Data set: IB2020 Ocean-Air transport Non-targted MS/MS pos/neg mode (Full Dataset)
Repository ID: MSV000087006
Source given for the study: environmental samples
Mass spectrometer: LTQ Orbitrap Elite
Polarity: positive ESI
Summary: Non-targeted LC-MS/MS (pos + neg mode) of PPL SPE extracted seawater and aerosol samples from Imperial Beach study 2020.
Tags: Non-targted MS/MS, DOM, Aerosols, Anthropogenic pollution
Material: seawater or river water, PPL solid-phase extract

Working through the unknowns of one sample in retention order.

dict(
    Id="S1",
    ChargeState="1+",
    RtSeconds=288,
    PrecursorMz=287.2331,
    peakList=[(167.033,4),(184.169,100,"C11H22NO+"),(193.121,7),(219.147,5),(225.145,5),(242.117,5),(245.128,20),(251.174,6),(255.112,13),(259.143,5),(269.128,5),(269.185,41),(287.234,10,"C15H31N2O3+ (precursor)")]
)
Tentative composition C15H31N2O3+. A better scan would help confirm this.

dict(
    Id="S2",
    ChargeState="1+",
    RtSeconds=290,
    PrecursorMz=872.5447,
    peakList=[(87.044,29,"C4H7O2+"),(89.059,100,"C4H9O2+ from *CCOCCO"),(107.070,6,"C4H11O3+ from *OCCOCCO"),(117.091,6,"C6H13O2+"),(131.070,9,"C6H11O3+"),(133.085,91,"C6H13O3+ from *CCOCCOCCO"),(175.096,6,"C8H15O4+"),(177.112,18,"C8H17O4+ from *CCOCCOCCOCCO"),(184.169,5,"C11H22NO+")]
)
[M+NH4]+ of C38H78O20, probably OCCOCCOCCOCCOCCOCCOCCOCCOCCOCCOCCOCCOCCOCCOCCOCCOCCOCCOCCO.
Structure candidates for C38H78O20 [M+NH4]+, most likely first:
OCCOCCOCCOCCOCCOCCOCCOCCOCCOCCOCCOCCOCCOCCOCCOCCOCCOCCOCCO (0.73)
none of these (0.27)

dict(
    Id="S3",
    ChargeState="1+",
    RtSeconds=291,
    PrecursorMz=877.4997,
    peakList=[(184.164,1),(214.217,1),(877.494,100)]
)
Tentative composition C38H78NaO20+. Another ion of the same compound would help confirm this.

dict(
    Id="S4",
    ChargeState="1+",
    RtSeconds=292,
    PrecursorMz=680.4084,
    peakList=[(59.049,4,"C3H7O+"),(87.044,13,"C4H7O2+"),(89.059,35,"C4H9O2+"),(117.054,100,"C5H9O3+"),(131.070,4,"C6H11O3+"),(133.086,34,"C6H13O3+"),(161.080,11,"C7H13O4+"),(177.112,5,"C8H17O4+")]
)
Tentatively COC(=O)COCCOCCOCCOCCOCCOCCOCCOCCOCCOCCOCCOCCOCCO (C29H58O16, [M+NH4]+).
Structure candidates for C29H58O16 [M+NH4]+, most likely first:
COC(=O)COCCOCCOCCOCCOCCOCCOCCOCCOCCOCCOCCOCCOCCO (0.69)
O=C(O)CCOCCOCCOCCOCCOCCOCCOCCOCCOCCOCCOCCOCCOCCO (0.03)
none of these (0.28)

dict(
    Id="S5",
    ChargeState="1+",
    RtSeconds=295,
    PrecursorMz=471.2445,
    peakList=[(84.081,9),(101.060,6,"C5H9O2+"),(115.075,7,"C6H11O2+"),(116.070,5),(117.054,100,"C5H9O3+"),(130.086,8),(131.070,11,"C6H11O3+"),(161.081,9),(165.091,4,"C10H13O2+"),(207.207,4),(229.129,32),(292.091,6),(294.086,9),(384.168,5)]
)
Likely formula C20H38O12 ([M+H]+, ion C20H39O12+). A better scan would help confirm this.
Structure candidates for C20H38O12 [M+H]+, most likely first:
O=C(O)CCOCCOCCOCCOCCOCCOCCOCCOCCC(=O)O (0.27)
none of these (0.73)

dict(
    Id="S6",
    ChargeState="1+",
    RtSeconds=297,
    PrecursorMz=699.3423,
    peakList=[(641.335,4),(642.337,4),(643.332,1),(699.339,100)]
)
Ion formula C29H56NaO17+; adduct and structure open. Another ion of the same compound would help confirm this.

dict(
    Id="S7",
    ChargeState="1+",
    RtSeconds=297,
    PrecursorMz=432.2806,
    peakList=[(51.916,9),(54.046,8),(64.077,9),(87.044,24,"C4H7O2+"),(89.059,17,"C4H9O2+"),(99.043,42,"C5H7O2+"),(101.059,22,"C5H9O2+"),(111.043,10,"C6H7O2+"),(115.075,24,"C6H11O2+"),(125.059,10,"C7H9O2+"),(133.085,20,"C6H13O3+"),(141.920,9),(143.070,100,"C7H11O3+"),(159.808,9),(179.069,9,"C10H11O3+"),(180.102,14,"C10H14NO2+"),(185.090,10),(213.754,15),(231.121,22,"C11H19O5+"),(281.002,9),(287.138,33),(288.141,30),(289.145,48),(304.172,12),(307.165,16),(310.147,11),(319.174,27,"C15H27O7+"),(393.102,10),(403.101,9),(414.234,26)]
)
Tentative composition C18H42NO10+. Another ion of the same compound would help confirm this.

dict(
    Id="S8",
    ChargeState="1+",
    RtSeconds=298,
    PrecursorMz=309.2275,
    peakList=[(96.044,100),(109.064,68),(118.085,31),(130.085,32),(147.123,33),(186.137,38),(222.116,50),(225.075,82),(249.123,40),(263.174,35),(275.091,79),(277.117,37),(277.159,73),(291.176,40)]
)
Ion formula C15H33O6+; adduct and structure open. A better scan would help confirm this.
